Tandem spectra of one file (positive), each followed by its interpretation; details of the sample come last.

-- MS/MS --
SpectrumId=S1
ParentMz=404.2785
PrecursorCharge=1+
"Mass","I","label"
"109.9953","15",""
"197.0619","15",""
"210.8441","5",""
"280.9581","7",""
"287.7118","6",""
"301.0433","5",""
"341.1985","5",""
"359.2206","100","C22H31O4+ (C2H7N lost)"
-> Tentative composition C24H38NO4+. Confidence 0.73. tR 175 s.

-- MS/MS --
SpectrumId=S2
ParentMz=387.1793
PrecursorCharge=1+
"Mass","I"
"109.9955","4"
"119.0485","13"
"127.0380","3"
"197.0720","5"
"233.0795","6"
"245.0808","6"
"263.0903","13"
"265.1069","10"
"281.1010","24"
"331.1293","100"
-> Tentative composition C22H27O6+. This spectrum alone may not be enough to confirm it. Some main peaks are unassigned, so the spectrum may be mixed. tR 194 s.

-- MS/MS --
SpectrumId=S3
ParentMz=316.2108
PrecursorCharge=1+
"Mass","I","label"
"102.0908","58","C5H12NO+"
"109.9954","6",""
"123.1164","20","C9H15+"
"128.1063","6","C7H14NO+"
"159.0647","6","C7H11O4+"
"176.0909","9","C7H14NO4+"
"184.1688","8","C11H22NO+"
"216.1223","100","C10H18NO4+"
"280.2621","6",""
"281.2490","6",""
-> [M+H]+ of C16H29NO5; best candidate, uncertain: COC(=O)CCC(=O)OCCN1C(C)(C)CC(O)CC1(C)C. Confidence 0.59. tR 198 s.
Candidates for C16H29NO5 [M+H]+, with the chance of each: COC(=O)CCC(=O)OCCN1C(C)(C)CC(O)CC1(C)C: 0.59 | C=C(CC(=O)OC)OOCCN1C(C)(C)CC(O)CC1(C)C: 0.07 | COC(=O)CCC(=O)OCCN1C(C)(C)CCC(O)C1(C)C: 0.05 | other: 0.29

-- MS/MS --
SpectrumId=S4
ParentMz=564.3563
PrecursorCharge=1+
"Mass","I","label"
"177.1117","29","C8H17O4+"
"221.1378","26","C10H21O5+"
"265.1637","39","C12H25O6+"
"309.1894","60","C14H29O7+"
"353.2155","40",""
"397.2441","27",""
"441.2690","32",""
"459.2782","78","C20H43O11+"
"503.3040","100","C22H47O12+ (C2H7NO lost)"
"529.3190","35","C24H49O12+ (H2O + NH3 lost)"
-> [M+NH4]+ of C24H50O13; best candidate, uncertain: dodecaethylene glycol, OCCOCCOCCOCCOCCOCCOCCOCCOCCOCCOCCOCCO. Confidence 0.67. tR 219 s.
Candidates for C24H50O13 [M+NH4]+, with the chance of each: dodecaethylene glycol, OCCOCCOCCOCCOCCOCCOCCOCCOCCOCCOCCOCCO: 0.67 | other: 0.33

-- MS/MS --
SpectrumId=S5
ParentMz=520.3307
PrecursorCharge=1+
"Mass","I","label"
"177.1113","40","C8H17O4+"
"221.1374","30","C10H21O5+"
"265.1639","30","C12H25O6+"
"309.1902","56",""
"353.2162","34",""
"371.2271","23","C16H35O9+"
"397.2423","34",""
"415.2523","81","C18H39O10+"
"459.2786","100","C20H43O11+ (C2H7NO lost)"
"485.2940","36","C22H45O11+ (H2O + NH3 lost)"
-> [M+NH4]+ of C22H46O12; best candidate, uncertain: undecaethylene glycol, OCCOCCOCCOCCOCCOCCOCCOCCOCCOCCOCCO. Confidence 0.65. tR 222 s.
Candidates for C22H46O12 [M+NH4]+, with the chance of each: undecaethylene glycol, OCCOCCOCCOCCOCCOCCOCCOCCOCCOCCOCCO: 0.65 | other: 0.35

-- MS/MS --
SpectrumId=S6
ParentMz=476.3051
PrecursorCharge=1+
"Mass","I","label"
"133.0854","24","C6H13O3+"
"177.1115","53","C8H17O4+"
"221.1379","31","C10H21O5+"
"265.1635","44",""
"309.1904","48",""
"327.1995","22","C14H31O8+"
"353.2154","48",""
"371.2268","89","C16H35O9+"
"415.2525","100","C18H39O10+ (C2H7NO lost)"
"441.2679","45","C20H41O10+ (H2O + NH3 lost)"
-> [M+NH4]+ of C20H42O11; best candidate, uncertain: decaethylene glycol, OCCOCCOCCOCCOCCOCCOCCOCCOCCOCCO. Confidence 0.53. tR 223 s.
Candidates for C20H42O11 [M+NH4]+, with the chance of each: decaethylene glycol, OCCOCCOCCOCCOCCOCCOCCOCCOCCOCCO: 0.53 | CC(O)OCCOCCOCCOCCOCCOCCOCCOCCOCCO (in silico): 0.05 | other: 0.42

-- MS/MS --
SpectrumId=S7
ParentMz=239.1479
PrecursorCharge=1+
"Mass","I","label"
"56.0849","3",""
"89.0589","46","C4H9O2+"
"108.0697","3",""
"109.9969","7",""
"133.0853","100","C6H13O3+"
"151.0958","8","C6H15O4+ (C4H8O2 lost)"
"177.1114","16","C8H17O4+ (C2H6O2 lost)"
"195.1223","18","C8H19O5+ (C2H4O lost)"
"197.0674","7",""
"220.1693","3",""
-> Likely pentaethylene glycol, OCCOCCOCCOCCOCCO (C10H22O6, [M+H]+). Class: Organooxygen compounds. Confidence 0.87. tR 263 s.
Candidates for C10H22O6 [M+H]+, with the chance of each: pentaethylene glycol, OCCOCCOCCOCCOCCO: 0.87 | other: 0.13

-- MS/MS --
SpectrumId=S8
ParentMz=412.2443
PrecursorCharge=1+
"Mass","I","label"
"124.9993","3",""
"163.0148","4",""
"181.0255","1",""
"184.0726","100","C5H15NO4P+"
"185.0757","4",""
"199.1684","2",""
"258.1092","1",""
"335.1603","52","C15H28O6P+ (C3H11NO lost)"
"336.1635","8",""
-> Tentatively the lipid LPC 10:0 (C18H38NO7P, [M+H]+). Confidence 0.67. tR 273 s.

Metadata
Source: Schizosaccharomyces pombe
Instrument: LTQ Orbitrap Classic (Thermo Scientific)
Material: cell extract
Data set: MetaboLights MTBLS316 - GNPS Specific biomarkers for stochastic division patterns and starvation-induced quiescence under limited glucose levels in fission yeast
Accession: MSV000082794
